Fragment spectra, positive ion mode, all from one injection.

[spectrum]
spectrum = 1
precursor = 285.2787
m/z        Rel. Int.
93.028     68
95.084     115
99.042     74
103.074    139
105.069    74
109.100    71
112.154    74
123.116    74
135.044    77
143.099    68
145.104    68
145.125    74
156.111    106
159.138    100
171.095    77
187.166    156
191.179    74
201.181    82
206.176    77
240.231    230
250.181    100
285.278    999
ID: Tentative composition C18H37O2+. This scan alone may not settle the call. Observed at 287 s.

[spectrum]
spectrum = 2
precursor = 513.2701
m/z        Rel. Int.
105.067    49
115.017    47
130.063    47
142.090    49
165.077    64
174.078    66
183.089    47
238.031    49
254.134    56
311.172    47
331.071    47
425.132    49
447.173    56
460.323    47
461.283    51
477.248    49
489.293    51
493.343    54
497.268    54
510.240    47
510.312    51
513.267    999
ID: Tentative composition C24H42NaO10+. This ion alone may not settle the call. Observed at 279 s.

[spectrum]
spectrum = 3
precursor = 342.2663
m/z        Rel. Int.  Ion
95.084     83         C7H11+
105.035    107        C7H5O+
145.100    80         C11H13+
153.014    68
163.074    255        C10H11O2+
181.158    71         C12H21O+
194.069    68
194.113    68
226.215    999        C14H28NO+
240.230    782        C15H30NO+
241.232    122
246.067    80
249.082    68
265.151    71
271.144    89
283.183    116
301.135    74
305.165    77
307.190    98
317.101    95
328.144    74
342.263    344        C19H36NO4+ (precursor)
ID: Tentative composition C19H36NO4+. This scan alone may not settle the call. (p = 0.66). Observed at 273 s.

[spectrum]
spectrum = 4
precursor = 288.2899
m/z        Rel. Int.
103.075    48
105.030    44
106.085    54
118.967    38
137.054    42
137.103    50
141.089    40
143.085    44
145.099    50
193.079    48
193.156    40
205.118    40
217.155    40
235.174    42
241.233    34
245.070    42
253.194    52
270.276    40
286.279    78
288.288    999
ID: Tentative composition C17H38NO2+. This scan alone may not settle the call. Observed at 281 s.

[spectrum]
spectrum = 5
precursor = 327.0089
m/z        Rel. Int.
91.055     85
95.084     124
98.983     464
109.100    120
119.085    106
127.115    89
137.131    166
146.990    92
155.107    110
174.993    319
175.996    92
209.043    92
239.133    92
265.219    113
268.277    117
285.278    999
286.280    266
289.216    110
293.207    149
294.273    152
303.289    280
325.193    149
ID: Tentative composition C9H19Cl3O4P+. This scan alone may not settle the call. Some main peaks are unassigned, so the spectrum may be mixed. Observed at 295 s.

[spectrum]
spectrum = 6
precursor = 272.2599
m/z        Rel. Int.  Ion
105.068    52         C8H9+
113.121    61
131.072    52
136.120    52
151.111    54
156.174    59         C10H22N+
161.134    52
188.168    54
224.091    66
224.233    135
225.242    56
229.984    56
230.074    59
236.232    74
237.234    69
250.723    66
254.246    999        C16H32NO+ loss of H2O
255.252    309
257.248    81
270.140    118
270.165    52
272.259    160        C16H34NO2+ (precursor)
ID: Tentative composition C16H34NO2+. (p = 0.83). Observed at 289 s.

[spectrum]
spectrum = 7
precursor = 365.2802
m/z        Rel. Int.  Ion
99.080     16         C6H11O+
126.051    88         C4H9NNaO2+
127.054    17
139.052    17
157.122    98         C9H17O2+
158.124    23
193.118    13         C10H18NaO2+
240.228    46         C15H30NO+
241.234    23
262.212    189
263.217    34
277.111    14
286.214    14
307.269    180        C17H36N2NaO+ loss of C2H2O2
308.274    39
321.284    19         C18H38N2NaO+ loss of CO2
335.233    16
348.249    20         C19H35NNaO3+ loss of NH3
349.254    28
363.178    19
363.240    19
365.276    999        C19H38N2NaO3+ (precursor)
ID: [M+Na]+ of C19H38N2O3; probably Lauramidopropyl betaine, CCCCCCCCCCCC(=O)NCCC[N+](C)(C)CC(=O)[O-] or a near isomer. This scan alone may not settle the call. (p = 0.76). Observed at 276 s.
Structure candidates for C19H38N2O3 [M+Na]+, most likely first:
- Lauramidopropyl betaine, CCCCCCCCCCCC(=O)NCCC[N+](C)(C)CC(=O)[O-]: 0.42
- other: 0.58

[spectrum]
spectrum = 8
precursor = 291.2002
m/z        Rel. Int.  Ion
111.114    76         C8H15+
121.104    69
133.062    83
133.106    72         C7H17S+
151.109    72
153.122    72
172.028    83
189.132    72
222.111    119
223.829    87
229.951    76
241.145    83
255.168    76
263.189    97
273.185    999        C15H29O2S+ loss of H2O
274.192    137
275.183    79
286.090    69
289.292    144
ID: Likely formula C15H30O3S ([M+H]+, ion C15H31O3S+). This scan alone may not settle the call. (p = 0.71). Observed at 283 s.

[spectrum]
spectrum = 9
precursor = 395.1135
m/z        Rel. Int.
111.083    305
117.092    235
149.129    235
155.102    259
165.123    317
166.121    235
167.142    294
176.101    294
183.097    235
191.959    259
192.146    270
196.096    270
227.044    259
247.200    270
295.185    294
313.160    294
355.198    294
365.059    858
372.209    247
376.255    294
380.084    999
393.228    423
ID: Tentative composition C20H20NaO7+. Observed at 296 s.

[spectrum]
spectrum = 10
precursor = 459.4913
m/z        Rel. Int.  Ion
101.021    68
193.057    53
205.004    65
207.147    62
211.095    62
211.129    59
212.235    82         C14H30N+
230.246    999        C14H32NO+
231.173    53
231.249    177
232.108    68
232.255    39
245.107    62
268.206    65
274.079    56
319.141    53
377.197    53
423.281    56
439.266    110
443.307    51
445.111    59
457.142    45
ID: Tentative composition C28H63N2O2+. This scan alone may not settle the call. (p = 0.71). Observed at 292 s.

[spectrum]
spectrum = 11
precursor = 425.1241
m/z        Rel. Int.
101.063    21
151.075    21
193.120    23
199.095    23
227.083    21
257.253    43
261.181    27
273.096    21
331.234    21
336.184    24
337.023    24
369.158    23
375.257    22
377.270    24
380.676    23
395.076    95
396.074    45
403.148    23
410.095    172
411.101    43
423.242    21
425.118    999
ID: Tentative composition C21H22NaO8+. Observed at 279 s.

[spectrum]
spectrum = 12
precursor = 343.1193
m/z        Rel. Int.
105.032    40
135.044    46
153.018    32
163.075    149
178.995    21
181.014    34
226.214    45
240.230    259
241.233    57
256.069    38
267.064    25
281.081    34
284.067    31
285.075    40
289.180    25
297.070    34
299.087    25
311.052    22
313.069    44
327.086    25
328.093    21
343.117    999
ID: Reads as metal adduct ion. (p = 0.53). Observed at 283 s.

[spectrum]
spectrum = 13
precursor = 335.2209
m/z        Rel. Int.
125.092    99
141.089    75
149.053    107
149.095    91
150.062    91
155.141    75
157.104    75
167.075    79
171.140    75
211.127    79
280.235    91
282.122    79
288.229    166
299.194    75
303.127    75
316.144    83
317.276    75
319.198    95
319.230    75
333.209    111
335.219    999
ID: Tentative composition C20H31O4+. This scan alone may not settle the call. Observed at 290 s.

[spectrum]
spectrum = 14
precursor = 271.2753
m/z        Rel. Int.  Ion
111.043    56
136.011    56
196.180    64
198.022    56
215.123    61
215.179    61
229.215    64
240.230    999        C15H30NO+ loss of CH5N
241.234    181
247.087    61
248.226    64
251.200    56
254.248    290        C16H32NO+ loss of NH3
255.249    47
269.203    61
269.226    53
271.273    779        C16H35N2O+ (precursor)
ID: Tentative composition C16H35N2O+. This scan alone may not settle the call. (p = 0.64). Observed at 273 s.

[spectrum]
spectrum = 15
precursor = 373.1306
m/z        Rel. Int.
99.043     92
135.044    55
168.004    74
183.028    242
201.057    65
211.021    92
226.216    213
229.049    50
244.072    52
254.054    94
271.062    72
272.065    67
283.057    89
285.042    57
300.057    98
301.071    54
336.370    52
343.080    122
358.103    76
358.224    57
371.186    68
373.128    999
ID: [M+H]+ of C20H20O7; probably Tangeritin, COc1ccc(-c2cc(=O)c3c(OC)c(OC)c(OC)c(OC)c3o2)cc1 or a near isomer. Observed at 295 s.

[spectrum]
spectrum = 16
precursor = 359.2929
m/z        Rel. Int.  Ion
105.033    144        C7H5O+
111.043    61         C6H7O2+
119.084    54         C9H11+
130.061    47
149.058    54         C9H9O2+
163.074    193        C10H11O2+
226.214    999        C14H28NO+
227.038    47
227.219    264
237.148    52
256.232    68
266.964    47
280.065    52
291.197    47
301.892    49
323.210    54
331.225    57
333.205    49
336.768    64
342.204    54
357.118    52
359.293    68         C19H39N2O4+ (precursor)
ID: [M+H]+ of C19H38N2O4; probably CCCCCCCCCCCC(=O)NCCN(CCO)CCC(=O)O or a near isomer. (p = 0.71). Observed at 272 s.
Structure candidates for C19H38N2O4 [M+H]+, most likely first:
- CCCCCCCCCCCC(=O)NCCN(CCO)CCC(=O)O: 0.71
- other: 0.29

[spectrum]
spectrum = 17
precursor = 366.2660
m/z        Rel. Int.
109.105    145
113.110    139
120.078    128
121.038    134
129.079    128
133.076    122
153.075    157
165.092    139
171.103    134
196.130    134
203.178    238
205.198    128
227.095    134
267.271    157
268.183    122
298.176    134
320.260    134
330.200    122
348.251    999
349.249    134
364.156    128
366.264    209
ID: Tentative composition C21H36NO4+. This scan alone may not settle the call. Observed at 299 s.

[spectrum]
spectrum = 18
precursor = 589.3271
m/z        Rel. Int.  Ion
111.080    136        C7H11O+
125.092    210
213.110    423        C11H17O4+
227.126    750        C12H19O4+
228.128    171
245.141    129
383.205    624        C20H31O7+
384.216    265
397.219    184        C21H33O7+
398.219    168
401.215    999        C20H33O8+
402.223    165
403.219    126
415.230    391        C21H35O8+
416.232    239
535.294    113
536.276    110
553.300    734        C29H45O10+ loss of 2 H2O
554.301    239
555.303    126
571.311    530        C29H47O11+ loss of H2O
572.317    271
ID: Tentative composition C29H49O12+. Observed at 302 s.

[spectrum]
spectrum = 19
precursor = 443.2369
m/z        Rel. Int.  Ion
155.107    76         C9H15O2+
157.099    80         C12H13+
166.134    87
210.152    84
222.120    87
273.145    76         C17H21O3+
315.667    106
331.274    87
340.103    84
355.103    220
371.132    80
372.263    87
386.169    80         C25H24NO3+ loss of C3H7N
398.138    84
399.167    999        C25H23N2O3+ loss of C3H8
400.171    357
400.283    80
404.162    80
409.259    87
413.173    84
436.733    95
443.232    881        C28H31N2O3+ (precursor)
ID: Tentative composition C28H31N2O3+. (p = 0.86). Observed at 295 s.

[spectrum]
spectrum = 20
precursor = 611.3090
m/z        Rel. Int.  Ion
103.049    59
117.090    59         C6H13O2+
121.104    68
125.095    174
131.068    109        C6H11O3+
132.069    77
133.101    68         C10H13+
145.058    65
175.147    65         C13H19+
187.095    59         C9H15O4+
192.141    106
227.107    68         C15H15O2+
227.137    68         C14H20NaO+
243.162    62
256.138    68
283.155    62         C15H23O5+
309.204    74
355.205    62         C17H32NaO6+
375.179    65         C19H28NaO6+
383.201    62
496.249    65
611.303    999        C29H48NaO12+ (precursor)
ID: Tentative composition C29H48NaO12+. Observed at 302 s.

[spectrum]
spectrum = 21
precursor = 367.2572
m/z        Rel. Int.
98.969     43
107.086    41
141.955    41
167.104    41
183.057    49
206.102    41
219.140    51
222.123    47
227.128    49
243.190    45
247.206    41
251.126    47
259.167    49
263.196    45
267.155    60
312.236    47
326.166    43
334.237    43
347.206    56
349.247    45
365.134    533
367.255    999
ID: Tentative composition C18H36N2NaO4+. This ion alone may not settle the call. Observed at 270 s.

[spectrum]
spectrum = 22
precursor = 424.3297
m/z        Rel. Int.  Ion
99.081     113        C6H11O+
117.091    92         C6H13O2+
118.095    98
157.121    999        C9H17O2+
175.040    62
176.112    69
193.140    64
215.161    282        C12H23O3+
216.170    62
251.186    103        C12H27O5+
273.202    123
274.214    72
293.209    64         C18H29O3+
301.164    72
390.235    69
398.193    67
407.299    316        C21H43O7+ loss of NH3
408.301    80
409.283    74
421.269    64
422.262    110
424.327    187        C21H46NO7+ (precursor)
ID: Tentative composition C21H46NO7+. This scan alone may not settle the call. (p = 0.71). Observed at 300 s.
Structure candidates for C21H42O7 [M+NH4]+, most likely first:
- C=CCOCC(C)OCC(C)OCC(C)OCC(C)OCC(C)OCC(C)O: 0.30
- other: 0.70

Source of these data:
Source: Homo sapiens
Mass spectrometer: maXis
Study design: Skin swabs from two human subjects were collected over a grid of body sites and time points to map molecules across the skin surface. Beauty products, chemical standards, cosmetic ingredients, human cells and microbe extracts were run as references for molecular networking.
Material: skin swab
Project: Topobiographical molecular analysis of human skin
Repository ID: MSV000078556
